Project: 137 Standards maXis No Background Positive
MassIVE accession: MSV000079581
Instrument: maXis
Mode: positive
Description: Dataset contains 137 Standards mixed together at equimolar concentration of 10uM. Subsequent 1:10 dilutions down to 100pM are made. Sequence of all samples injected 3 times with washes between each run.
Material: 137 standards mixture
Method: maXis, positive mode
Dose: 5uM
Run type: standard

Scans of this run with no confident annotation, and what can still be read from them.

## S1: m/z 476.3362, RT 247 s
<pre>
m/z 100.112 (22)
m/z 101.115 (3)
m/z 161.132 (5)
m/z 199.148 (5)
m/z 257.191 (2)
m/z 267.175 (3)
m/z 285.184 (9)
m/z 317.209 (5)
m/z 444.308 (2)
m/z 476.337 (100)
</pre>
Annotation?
Tentative composition C28H46NO5+. A better scan would help confirm this. Estimated probability 0.68.
Peak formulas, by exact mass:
- 100.112: C6H14N+
- 161.132: C12H17+
- 199.148: C15H19+
- 285.184: C19H25O2+
- 317.209: C20H29O3+
- 444.308: C27H42NO4+ (loss of CH4O)
- 476.337: C28H46NO5+ precursor

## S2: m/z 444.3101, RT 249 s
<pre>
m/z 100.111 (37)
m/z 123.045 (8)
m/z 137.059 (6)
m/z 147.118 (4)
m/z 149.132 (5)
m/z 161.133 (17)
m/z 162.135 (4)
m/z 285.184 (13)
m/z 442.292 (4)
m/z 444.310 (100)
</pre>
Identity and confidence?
Tentative composition C27H42NO4+. Estimated probability 0.76.
Peak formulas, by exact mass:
- 100.111: C6H14N+
- 137.059: C8H9O2+
- 149.132: C11H17+
- 161.133: C12H17+
- 285.184: C19H25O2+
- 444.310: C27H42NO4+ precursor

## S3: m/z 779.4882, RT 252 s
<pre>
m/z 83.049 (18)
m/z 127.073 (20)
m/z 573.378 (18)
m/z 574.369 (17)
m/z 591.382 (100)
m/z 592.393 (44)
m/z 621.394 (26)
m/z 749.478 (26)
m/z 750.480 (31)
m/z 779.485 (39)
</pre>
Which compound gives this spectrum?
Losses from the precursor: CH2O to 749.478. Fragments with one fitting formula: 83.049 C5H7O+. Formula: undetermined. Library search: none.

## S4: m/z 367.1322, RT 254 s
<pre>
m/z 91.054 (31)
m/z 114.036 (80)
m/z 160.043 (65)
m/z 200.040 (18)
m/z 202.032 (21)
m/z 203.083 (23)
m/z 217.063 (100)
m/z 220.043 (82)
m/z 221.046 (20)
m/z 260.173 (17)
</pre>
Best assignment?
Likely formula C17H22N2O5S ([M+H]+, ion C17H23N2O5S+). Estimated probability 0.77.
Chance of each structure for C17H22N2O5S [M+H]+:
- COC(=O)C(NC(=O)Cc1ccccc1)C1NC(C(=O)O)C(C)(C)S1 (47%)
- not listed (53%)
Peak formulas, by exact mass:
- 91.054: C7H7+
- 114.036: C5H8NS+
- 160.043: C6H10NO2S+
- 200.040: C11H8N2S+•
- 202.032: C11H8NOS+

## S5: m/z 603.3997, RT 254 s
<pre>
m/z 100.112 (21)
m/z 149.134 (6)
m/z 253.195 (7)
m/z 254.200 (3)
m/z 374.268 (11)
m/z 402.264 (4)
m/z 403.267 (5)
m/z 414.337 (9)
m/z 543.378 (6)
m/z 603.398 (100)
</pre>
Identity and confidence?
Losses from the precursor: C2H4O2 to 543.378. Fragments with one fitting formula: 100.112 C6H14N+. Formula: undetermined. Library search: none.

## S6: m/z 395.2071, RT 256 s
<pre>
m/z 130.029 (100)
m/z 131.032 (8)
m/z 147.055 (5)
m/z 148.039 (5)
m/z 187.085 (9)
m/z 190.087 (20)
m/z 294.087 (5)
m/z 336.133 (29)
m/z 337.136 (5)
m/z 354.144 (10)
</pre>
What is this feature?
Losses from the precursor: C3H9N to 336.133. Ranked ion formulas (unconfirmed): C22H27N4O3+ 0.41. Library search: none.

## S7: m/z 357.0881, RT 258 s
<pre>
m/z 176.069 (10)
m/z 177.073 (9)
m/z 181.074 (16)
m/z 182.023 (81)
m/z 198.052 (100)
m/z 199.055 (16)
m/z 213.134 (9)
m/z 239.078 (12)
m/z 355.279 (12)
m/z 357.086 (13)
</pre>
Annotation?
[M+Na]+ of C16H18N2O4S; a weak lead is Penicillin G, CC1(C)SC2C(NC(=O)Cc3ccccc3)C(=O)N2C1C(=O)O or something close to it. Estimated probability 0.56.
Chance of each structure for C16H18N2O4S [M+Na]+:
- Penicillin G, CC1(C)SC2C(NC(=O)Cc3ccccc3)C(=O)N2C1C(=O)O (56%)
- Cc1ccc(C(=O)NC2C(=O)N3C2SC(C)(C)C3C(=O)O)cc1 (7%)
- not listed (37%)
Peak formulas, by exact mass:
- 177.073: C11H13S+
- 181.074: C10H10N2Na+
- 198.052: C10H9NNaO2+
- 239.078: C12H12N2NaO2+
- 357.086: C16H18N2NaO4S+ precursor

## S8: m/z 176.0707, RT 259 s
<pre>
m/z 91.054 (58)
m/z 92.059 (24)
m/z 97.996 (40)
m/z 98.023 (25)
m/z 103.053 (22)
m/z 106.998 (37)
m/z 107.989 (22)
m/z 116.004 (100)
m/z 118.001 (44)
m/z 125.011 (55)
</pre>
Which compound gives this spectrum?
Tentative composition C10H10NO2+. May be an in-source fragment. Some main peaks are unassigned, so the spectrum may be mixed.

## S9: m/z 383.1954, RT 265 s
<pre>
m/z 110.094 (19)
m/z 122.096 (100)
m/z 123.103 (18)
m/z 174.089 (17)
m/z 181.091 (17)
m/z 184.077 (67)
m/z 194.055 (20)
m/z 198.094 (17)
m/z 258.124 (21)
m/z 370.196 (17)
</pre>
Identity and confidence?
Fragments with one fitting formula: 122.096 C8H12N+. Formula: undetermined. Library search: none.

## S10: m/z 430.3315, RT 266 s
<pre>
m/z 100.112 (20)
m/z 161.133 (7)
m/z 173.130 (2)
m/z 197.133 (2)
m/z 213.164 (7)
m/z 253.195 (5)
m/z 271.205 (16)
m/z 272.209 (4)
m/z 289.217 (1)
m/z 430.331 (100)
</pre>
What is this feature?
Likely formula C27H43NO3 ([M+H]+, ion C27H44NO3+). Estimated probability 0.88.
Peak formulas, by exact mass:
- 100.112: C6H14N+
- 161.133: C12H17+
- 213.164: C16H21+
- 253.195: C19H25+
- 271.205: C19H27O+
- 289.217: C19H29O2+
- 430.331: C27H44NO3+ precursor

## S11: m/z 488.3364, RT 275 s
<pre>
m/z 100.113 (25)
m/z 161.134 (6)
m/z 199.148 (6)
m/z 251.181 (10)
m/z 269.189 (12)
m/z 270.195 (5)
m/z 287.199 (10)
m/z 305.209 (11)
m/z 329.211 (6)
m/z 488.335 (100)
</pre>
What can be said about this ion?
Tentative composition C29H46NO5+. A better scan would help confirm this.

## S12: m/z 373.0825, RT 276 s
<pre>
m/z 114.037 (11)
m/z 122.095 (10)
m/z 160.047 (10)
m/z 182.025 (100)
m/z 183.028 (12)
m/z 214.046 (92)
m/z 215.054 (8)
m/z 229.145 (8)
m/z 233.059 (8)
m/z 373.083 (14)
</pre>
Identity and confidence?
Likely penicillin v, CC1(C)SC2C(NC(=O)COc3ccccc3)C(=O)N2C1C(=O)O or a close isomer (C16H18N2O5S, [M+Na]+). Estimated probability 0.80.
Chance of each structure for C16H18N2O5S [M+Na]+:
- penicillin v, CC1(C)SC2C(NC(=O)COc3ccccc3)C(=O)N2C1C(=O)O (80%)
- Penicillin X, CC1(C)SC2C(NC(=O)Cc3ccc(O)cc3)C(=O)N2C1C(=O)O (4%)
- CC1(C)SC2C(NC(=O)C(O)c3ccccc3)C(=O)N2C1C(=O)O (4%)
- not listed (12%)
Peak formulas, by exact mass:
- 114.037: C5H8NS+
- 182.025: C6H9NNaO2S+
- 214.046: C10H9NNaO3+
- 373.083: C16H18N2NaO5S+ precursor

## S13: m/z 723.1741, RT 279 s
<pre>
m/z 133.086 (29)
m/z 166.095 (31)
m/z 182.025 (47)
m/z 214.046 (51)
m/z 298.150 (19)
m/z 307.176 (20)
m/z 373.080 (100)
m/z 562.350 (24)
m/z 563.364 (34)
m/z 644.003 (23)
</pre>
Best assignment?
Likely penicillin v, CC1(C)SC2C(NC(=O)COc3ccccc3)C(=O)N2C1C(=O)O or a close isomer (C16H18N2O5S, [2M+Na]+). Another ion of the same compound would help confirm this. Estimated probability 0.72.
Peak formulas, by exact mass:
- 133.086: C6H13O3+
- 166.095: C6H13N3NaO+
- 182.025: C6H9NNaO2S+

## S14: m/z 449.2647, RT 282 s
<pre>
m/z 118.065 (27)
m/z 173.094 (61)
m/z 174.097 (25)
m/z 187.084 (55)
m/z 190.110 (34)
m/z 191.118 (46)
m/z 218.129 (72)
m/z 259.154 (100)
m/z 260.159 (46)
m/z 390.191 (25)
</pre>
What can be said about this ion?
Losses from the precursor: C3H9N to 390.191. Fragments with one fitting formula: 118.065 C8H8N+. Formula: undetermined. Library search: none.

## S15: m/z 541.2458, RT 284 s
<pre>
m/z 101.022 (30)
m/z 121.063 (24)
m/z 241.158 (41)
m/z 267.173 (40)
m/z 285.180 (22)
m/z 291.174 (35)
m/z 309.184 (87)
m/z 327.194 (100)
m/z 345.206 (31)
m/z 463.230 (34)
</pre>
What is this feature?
Fragments with one fitting formula: 101.022 C4H5O3+. Formula: undetermined. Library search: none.

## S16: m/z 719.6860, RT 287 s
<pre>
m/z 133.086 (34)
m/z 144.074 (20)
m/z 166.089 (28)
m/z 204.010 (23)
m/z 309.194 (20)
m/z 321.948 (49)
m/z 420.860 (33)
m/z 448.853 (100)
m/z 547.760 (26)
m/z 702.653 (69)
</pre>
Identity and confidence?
Fragments with one fitting formula: 133.086 C6H13O3+. Formula: undetermined. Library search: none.

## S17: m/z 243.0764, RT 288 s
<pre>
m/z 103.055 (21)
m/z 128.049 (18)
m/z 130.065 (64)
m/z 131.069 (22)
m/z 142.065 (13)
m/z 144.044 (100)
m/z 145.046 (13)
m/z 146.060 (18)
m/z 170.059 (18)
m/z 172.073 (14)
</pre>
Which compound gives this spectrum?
Likely formula C13H10N2O3 ([M+H]+, ion C13H11N2O3+). Estimated probability 0.78.
Peak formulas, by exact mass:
- 128.049: C9H6N+
- 130.065: C9H8N+
- 142.065: C10H8N+
- 144.044: C9H6NO+ (loss of C4H5NO2)
- 146.060: C9H8NO+ (loss of C4H3NO2)
- 170.059: C11H8NO+ (loss of C2H3NO2)

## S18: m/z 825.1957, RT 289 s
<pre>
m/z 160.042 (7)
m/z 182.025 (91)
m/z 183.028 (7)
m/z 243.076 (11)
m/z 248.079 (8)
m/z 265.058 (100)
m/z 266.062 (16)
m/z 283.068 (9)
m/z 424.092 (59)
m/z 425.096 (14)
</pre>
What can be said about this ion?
Likely oxacillin, Cc1onc(-c2ccccc2)c1C(=O)NC1C(=O)N2C1SC(C)(C)C2C(=O)O or a close isomer (C19H19N3O5S, [2M+Na]+). Another ion of the same compound would help confirm this. Estimated probability 0.78.
Peak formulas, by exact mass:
- 160.042: C6H10NO2S+
- 182.025: C6H9NNaO2S+

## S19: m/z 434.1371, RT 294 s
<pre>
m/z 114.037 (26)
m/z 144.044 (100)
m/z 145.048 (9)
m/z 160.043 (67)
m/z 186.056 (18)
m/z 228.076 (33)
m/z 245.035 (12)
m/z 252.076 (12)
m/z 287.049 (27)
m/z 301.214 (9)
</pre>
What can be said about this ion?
[M+H]+ of C20H23N3O6S; a weak lead is COC(=O)C(NC(=O)c1c(-c2ccccc2)noc1C)C1NC(C(=O)O)C(C)(C)S1 or something close to it. Estimated probability 0.51.
Chance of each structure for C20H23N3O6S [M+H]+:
- COC(=O)C(NC(=O)c1c(-c2ccccc2)noc1C)C1NC(C(=O)O)C(C)(C)S1 (43%)
- not listed (57%)
Peak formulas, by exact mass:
- 114.037: C5H8NS+
- 144.044: C9H6NO+
- 160.043: C6H10NO2S+
- 228.076: C12H10N3O2+
- 245.035: C9H11NO5S+•
- 252.076: C14H10N3O2+
- 287.049: C14H11N2O3S+

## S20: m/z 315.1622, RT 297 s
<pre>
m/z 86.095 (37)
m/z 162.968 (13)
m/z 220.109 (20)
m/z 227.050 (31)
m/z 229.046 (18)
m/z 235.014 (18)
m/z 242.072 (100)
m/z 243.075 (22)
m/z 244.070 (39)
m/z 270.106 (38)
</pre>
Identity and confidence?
Tentatively Clomipramine, CN(C)CCCN1c2ccccc2CCc2ccc(Cl)cc21 (C19H23ClN2, [M+H]+).

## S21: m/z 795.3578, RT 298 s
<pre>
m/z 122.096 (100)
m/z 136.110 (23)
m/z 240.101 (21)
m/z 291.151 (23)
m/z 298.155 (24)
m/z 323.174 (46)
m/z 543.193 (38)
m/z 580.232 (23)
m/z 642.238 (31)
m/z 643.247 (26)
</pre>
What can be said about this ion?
Tentative composition C44H51N4O10+. A better scan would help confirm this. Estimated probability 0.73.
Peak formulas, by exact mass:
- 122.096: C8H12N+
- 240.101: C15H14NO2+
- 298.155: C17H20N3O2+
- 323.174: C20H23N2O2+
- 543.193: C34H27N2O5+
- 580.232: C35H34NO7+

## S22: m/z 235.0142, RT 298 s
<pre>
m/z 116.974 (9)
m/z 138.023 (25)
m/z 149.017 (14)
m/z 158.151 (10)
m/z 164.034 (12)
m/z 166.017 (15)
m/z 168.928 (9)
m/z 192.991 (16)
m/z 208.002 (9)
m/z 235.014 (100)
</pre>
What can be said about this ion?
Composition C8H6F3N2OS+; not identified further.

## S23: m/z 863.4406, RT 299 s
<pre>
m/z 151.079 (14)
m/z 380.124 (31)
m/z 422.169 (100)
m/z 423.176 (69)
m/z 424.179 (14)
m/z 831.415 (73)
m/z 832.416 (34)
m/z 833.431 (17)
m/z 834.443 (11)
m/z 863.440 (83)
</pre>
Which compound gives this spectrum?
Tentative composition C46H63N4O12+. Estimated probability 0.58.
Chance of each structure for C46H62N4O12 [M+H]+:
- 31-Hydroxy rifabutin, COC1C=COC2(C)Oc3c(C)c(O)c4c(O)c(c5c(c4c3C2=O)NC2(CCN(CC(C)C)CC2)N=5)=NC(=O)C(C)=CC=CC(CO)C(O)C(C)C(O)C(C)C(OC(C)=O)C1C (10%)
- COC1C=COC2(C)Oc3c(C)c(O)c4c(O)c(c5c(c4c3C2=O)=NC2(CCN(CC(C)C)CC2)N=5)NC(=O)C(C)=CC=CC(CO)C(O)C(C)C(O)C(C)C(OC(C)=O)C1C (6%)
- not listed (84%)
Peak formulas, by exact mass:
- 422.169: C23H24N3O5+
- 423.176: C20H27N2O8+
- 831.415: C45H59N4O11+ (loss of CH4O)
- 833.431: C45H61N4O11+ (loss of CH2O)
- 834.443: C45H62N4O11+•
- 863.440: C46H63N4O12+ precursor

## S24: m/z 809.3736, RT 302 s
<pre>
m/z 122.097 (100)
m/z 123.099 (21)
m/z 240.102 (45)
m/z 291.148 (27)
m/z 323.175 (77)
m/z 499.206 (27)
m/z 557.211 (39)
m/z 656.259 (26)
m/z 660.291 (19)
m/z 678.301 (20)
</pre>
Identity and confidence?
Likely formula C45H52N4O10 ([M+H]+, ion C45H53N4O10+). Estimated probability 0.77.
Chance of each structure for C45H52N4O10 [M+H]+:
- CCC1=CC2CN(C1)Cc1c([nH]c3ccccc13)C(C(=O)OC)(c1cc3c(cc1OC)N(C)C1C(O)(C(=O)OC)C(OC(C)=O)C4(CC(=O)O)C=CCN5CCC31C54)C2 (in silico) (17%)
- not listed (83%)
Peak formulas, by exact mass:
- 122.097: C8H12N+
- 240.102: C15H14NO2+
- 291.148: C19H19N2O+
- 323.175: C20H23N2O2+
- 499.206: C26H31N2O8+
- 557.211: C28H33N2O10+
- 656.259: C36H38N3O9+
- 678.301: C36H44N3O10+

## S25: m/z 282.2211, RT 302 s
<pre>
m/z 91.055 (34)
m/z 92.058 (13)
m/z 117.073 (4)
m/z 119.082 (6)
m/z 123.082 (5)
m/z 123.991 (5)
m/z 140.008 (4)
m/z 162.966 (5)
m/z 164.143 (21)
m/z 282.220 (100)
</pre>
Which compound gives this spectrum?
Tentatively Alverine, CCN(CCCc1ccccc1)CCCc1ccccc1 (C20H27N, [M+H]+).

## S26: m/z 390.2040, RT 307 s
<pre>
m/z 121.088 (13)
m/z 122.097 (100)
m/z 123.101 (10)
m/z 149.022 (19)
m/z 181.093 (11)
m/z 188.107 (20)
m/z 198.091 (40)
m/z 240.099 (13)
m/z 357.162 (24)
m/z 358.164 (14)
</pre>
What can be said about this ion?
Fragments with one fitting formula: 122.097 C8H12N+. Formula: undetermined. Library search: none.

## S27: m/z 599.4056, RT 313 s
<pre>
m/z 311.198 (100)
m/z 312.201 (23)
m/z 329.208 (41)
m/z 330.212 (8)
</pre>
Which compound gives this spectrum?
Tentatively Testosterone, CC12CCC(=O)C=C1CCC1C2CCC2(C)C(O)CCC12 (C19H28O2, [2M+Na]+). Another ion of the same compound would help confirm this. Estimated probability 0.59.
Peak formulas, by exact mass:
- 329.208: C19H30NaO3+

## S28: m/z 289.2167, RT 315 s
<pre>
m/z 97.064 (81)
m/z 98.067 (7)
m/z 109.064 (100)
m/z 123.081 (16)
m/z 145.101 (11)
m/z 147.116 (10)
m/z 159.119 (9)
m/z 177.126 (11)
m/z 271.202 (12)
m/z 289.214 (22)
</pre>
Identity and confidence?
Tentatively Testosterone, CC12CCC(=O)C=C1CCC1C2CCC2(C)C(O)CCC12 (C19H28O2, [M+H]+). Class: Steroids and steroid derivatives. Estimated probability 0.61.
Chance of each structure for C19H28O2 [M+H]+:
- Testosterone, CC12CCC(=O)C=C1CCC1C2CCC2(C)C(O)CCC12 (61%)
- CC1CC2C(CCC3=CC(=O)CCC32C)C2CCC(O)C12 (4%)
- not listed (35%)
Peak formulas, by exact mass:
- 97.064: C6H9O+
- 109.064: C7H9O+
- 123.081: C8H11O+
- 145.101: C11H13+
- 147.116: C11H15+
- 177.126: C12H17O+
- 289.214: C19H29O2+ precursor

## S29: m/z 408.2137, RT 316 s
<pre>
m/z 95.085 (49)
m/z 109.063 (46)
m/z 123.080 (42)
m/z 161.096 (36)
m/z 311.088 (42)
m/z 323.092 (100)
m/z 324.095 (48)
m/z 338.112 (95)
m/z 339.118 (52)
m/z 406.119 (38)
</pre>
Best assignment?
Fragments with one fitting formula: 95.085 C7H11+. Formula: undetermined. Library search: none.

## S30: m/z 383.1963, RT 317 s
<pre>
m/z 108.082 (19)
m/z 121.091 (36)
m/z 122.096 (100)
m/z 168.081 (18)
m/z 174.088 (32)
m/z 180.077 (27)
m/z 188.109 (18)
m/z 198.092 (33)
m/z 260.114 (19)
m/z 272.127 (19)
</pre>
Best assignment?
Tentative composition C22H27N2O4+. Estimated probability 0.87.
Peak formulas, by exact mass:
- 122.096: C8H12N+
- 168.081: C12H10N+
- 180.077: C10H12O3+•
- 198.092: C13H12NO+
- 260.114: C14H16N2O3+•
- 272.127: C16H18NO3+

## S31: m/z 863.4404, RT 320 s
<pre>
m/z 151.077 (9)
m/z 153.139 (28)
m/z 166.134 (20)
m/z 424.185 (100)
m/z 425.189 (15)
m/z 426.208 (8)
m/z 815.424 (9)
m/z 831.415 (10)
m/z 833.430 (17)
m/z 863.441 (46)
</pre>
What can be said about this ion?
Losses from the precursor: CH2O to 833.430, CH4O to 831.415. Fragments with one fitting formula: 153.139 C9H17N2+. Formula: undetermined. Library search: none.

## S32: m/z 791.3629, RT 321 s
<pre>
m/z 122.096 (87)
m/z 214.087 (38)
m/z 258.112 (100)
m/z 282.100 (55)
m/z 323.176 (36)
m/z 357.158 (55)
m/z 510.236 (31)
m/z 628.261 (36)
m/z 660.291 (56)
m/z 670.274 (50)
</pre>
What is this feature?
Likely formula C45H50N4O9 ([M+H]+, ion C45H51N4O9+). Estimated probability 0.74.
Chance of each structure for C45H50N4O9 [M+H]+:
- CCC1=CC2CN(C1)Cc1c([nH]c3ccccc13)C(C(=O)OC)(c1cc3c(cc1OC)N(C=O)C1C(O)(C(=O)OC)C(OC(C)=O)C4(CC)C=CCN5C=CC31C54)C2 (in silico) (9%)
- CCC1=CC2CN(C1)Cc1c([nH]c3ccccc13)C(C(=O)OC)(c1cc3c(cc1OC)N(C=O)C1C4(OCOC4=O)C(OC(C)=O)C4(CC)C=CCN5CCC31C54)C2 (in silico) (3%)
- not listed (88%)
Peak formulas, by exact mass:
- 122.096: C8H12N+
- 214.087: C13H12NO2+
- 258.112: C15H16NO3+
- 282.100: C16H14N2O3+•
- 323.176: C20H23N2O2+
- 357.158: C23H21N2O2+
- 510.236: C31H32N3O4+
- 670.274: C37H40N3O9+

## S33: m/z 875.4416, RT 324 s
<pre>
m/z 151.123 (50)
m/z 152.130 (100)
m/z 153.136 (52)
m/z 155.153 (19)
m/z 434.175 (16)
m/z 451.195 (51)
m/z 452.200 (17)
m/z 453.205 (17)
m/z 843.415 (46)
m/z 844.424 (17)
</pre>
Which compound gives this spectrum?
Likely formula C47H62N4O12 ([M+H]+, ion C47H63N4O12+). Class: Naphthofurans. Estimated probability 0.74.
Chance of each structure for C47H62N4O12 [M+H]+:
- COC1C=COC2(C)Oc3c(C)c(O)c4c(c3C2=O)C(=O)C(C=NN2CCN(C3CCCC3)CC2)=C(NC(=O)C(C)=CC=CC(C)C(O)C(C)C(O)C(C)C(OC(C)=O)C1C)C4=O (21%)
- COC1C=COC2(C)OC3C#CC(=O)c4c(O)c(c(C=NN5CCN(C6CCCC6)CC5)c(O)c4C3=C2O)NC(=O)C(C)=CC=CC(C)C(O)C(C)C(O)C(C)C(OC(C)=O)C1C (15%)
- C=C1C=CC=C(C)C(=O)Nc2c(C=NN3CCN(C4CCCC4)CC3)c(O)c3c4c(c(C)c(O)c3c2O)OC(C)(OC=CC(OC)C(C)C(OC(C)=O)C(C)C(O)C(C)C1O)C4=O (11%)
- COC1C=COC2(C)Oc3c(C)c(O)c4c(O)c(c(C=NN5CCN(C6CCCC6)CC5)c(O)c4c3C2=O)NC(=O)C(C)=CC=CC(C)C(O)C(C)C(=O)C(C)C(OC(C)=O)C1C (9%)
- COC1C=COC2(C)Oc3c(C)c(O)c4c(O)c(c(C=NN5CCN(C6CCCC6)CC5)c(O)c4c3C2=O)NC(=O)C(C)=CC=CC(C)C(=O)C(C)C(O)C(C)C(OC(C)=O)C1C (7%)
- not listed (37%)
Peak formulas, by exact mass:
- 151.123: C9H15N2+
- 155.153: C9H19N2+
- 843.415: C46H59N4O11+ (loss of CH4O)
- 844.424: C46H60N4O11+•

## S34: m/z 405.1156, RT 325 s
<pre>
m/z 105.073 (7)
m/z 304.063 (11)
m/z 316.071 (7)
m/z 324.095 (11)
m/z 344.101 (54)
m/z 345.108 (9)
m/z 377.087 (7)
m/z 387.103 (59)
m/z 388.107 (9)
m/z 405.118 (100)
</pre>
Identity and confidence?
Composition C19H16F3N4O3+; not identified further. Class: Diazanaphthalenes. Estimated probability 1.00.
Peak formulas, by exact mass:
- 344.101: C18H13F3N3O+ (loss of CH3NO2)
- 345.108: C18H14F3N3O+•
- 405.118: C19H16F3N4O3+ precursor
